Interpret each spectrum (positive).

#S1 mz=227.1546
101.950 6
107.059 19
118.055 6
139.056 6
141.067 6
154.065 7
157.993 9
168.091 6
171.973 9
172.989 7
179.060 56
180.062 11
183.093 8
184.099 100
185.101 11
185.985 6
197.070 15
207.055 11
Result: Tentatively N-Isopropyl-N-phenyl-p-phenylenediamine, CC(C)Nc1ccc(Nc2ccccc2)cc1 (C15H18N2, [M+H]+). Some main peaks are unassigned, so the spectrum may be mixed. RT = 3.8 min

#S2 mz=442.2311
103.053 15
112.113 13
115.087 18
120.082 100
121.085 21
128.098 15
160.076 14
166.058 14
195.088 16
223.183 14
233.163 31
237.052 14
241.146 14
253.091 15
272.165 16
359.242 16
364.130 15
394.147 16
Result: Small ions: 115.087 C5H11N2O+, 112.113 C7H14N+. Formula: undetermined. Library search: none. RT = 3.4 min

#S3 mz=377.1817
116.072 46
120.080 100 C8H10N+
132.097 16
155.085 23 C12H11+
171.080 24 C12H11O+
172.076 24 C11H10NO+
175.086 36 C10H11N2O+
179.126 16
195.076 23 C9H11N2O3+
196.060 62 C9H10NO4+
197.067 33 C7H9N4O3+
200.146 15
217.098 57 C12H13N2O2+
217.131 15
230.111 15
273.137 16 C16H19NO3+•
283.134 15
315.126 15
Result: Best ion formula, uncertain: C18H25N4O5+. Estimated probability 0.58. RT = 2.6 min.
Structure candidates for C18H24N4O5 [M+H]+, most likely first: Phe-Asn-Pro, NC(=O)CC(NC(=O)C(N)Cc1ccccc1)C(=O)N1CCCC1C(=O)O: 0.29 | Asn-Phe-Pro, NC(=O)CC(N)C(=O)NC(Cc1ccccc1)C(=O)N1CCCC1C(=O)O: 0.17 | something else: 0.54

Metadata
Species named by the depositors: Pseudomonas aeruginosa group
Mass spectrometer: maXis
Setting: pH 6
Material: sputum culture in artificial CF medium
Health: cystic fibrosis
Study: WinCF pH Experiments
MassIVE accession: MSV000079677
